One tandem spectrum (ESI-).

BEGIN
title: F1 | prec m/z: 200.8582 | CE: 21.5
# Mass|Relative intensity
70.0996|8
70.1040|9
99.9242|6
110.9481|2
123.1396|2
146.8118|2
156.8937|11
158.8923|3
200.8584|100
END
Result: Reads as inorganic or metal-containing ion. (p = 0.80). Observed at 1117 s.

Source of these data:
Organism or sample type: Solanum lycopersicum
MS platform: Thermo Q Exactive Plus Orbitrap
Sample metadata: extract: isopropanol/chloroform/methanol lipid extraction; material: roots; strain: Moneymaker; treatment: hypoxia (48 h waterlogging); method: C30 reversed phase, negative mode; chromatography: Reversed phase; Thermo Accucore C30 (150 x 2.1mm,2.6um)
Study: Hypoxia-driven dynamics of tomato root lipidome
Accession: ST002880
